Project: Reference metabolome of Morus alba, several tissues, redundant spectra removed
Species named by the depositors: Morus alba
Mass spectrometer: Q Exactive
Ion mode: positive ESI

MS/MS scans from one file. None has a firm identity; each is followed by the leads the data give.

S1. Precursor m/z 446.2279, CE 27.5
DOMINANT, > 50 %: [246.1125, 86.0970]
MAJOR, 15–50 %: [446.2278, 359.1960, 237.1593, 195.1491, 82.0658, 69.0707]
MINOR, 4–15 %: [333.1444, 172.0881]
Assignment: By mass alone: 86.0970 C5H12N+. Candidate ion formulas, none certain: C23H32N3O6+ (score 0.30, explains 80%). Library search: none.

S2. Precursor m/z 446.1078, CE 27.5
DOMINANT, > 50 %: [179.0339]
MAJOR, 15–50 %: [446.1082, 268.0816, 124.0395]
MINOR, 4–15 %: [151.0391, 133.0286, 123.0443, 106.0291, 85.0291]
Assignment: Candidate ion formulas, none certain: C21H20NO10+ (score 0.88, explains 81%). Assuming C21H20NO10+: fragments: 268.0816 C12H14NO6+, 179.0339 C9H7O4+, 151.0391 C8H7O3+, 133.0286 C8H5O2+, 123.0443 C7H7O2+, 85.0291 C4H5O2+. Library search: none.

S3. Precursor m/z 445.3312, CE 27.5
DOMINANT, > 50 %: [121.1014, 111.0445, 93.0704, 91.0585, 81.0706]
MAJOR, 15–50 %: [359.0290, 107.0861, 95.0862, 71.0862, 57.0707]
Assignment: Ion C28H45O4+, likely [M+H]+ of C28H44O4; structure open.
Assigned peaks: 57.0707 C4H9+; 71.0862 C5H11+; 81.0706 C6H9+; 93.0704 C7H9+; 95.0862 C7H11+; 107.0861 C8H11+; 111.0445 C6H7O2+; 121.1014 C9H13+
Structure candidates for C28H44O4 [M+H]+, most likely first: verapyrone B aglycone, CCCCCCC(C)CC(C)=CC(C)C=C(C)C=CC(O)C(C)(C)c1cc(O)cc(=O)o1 0.44; something else 0.56
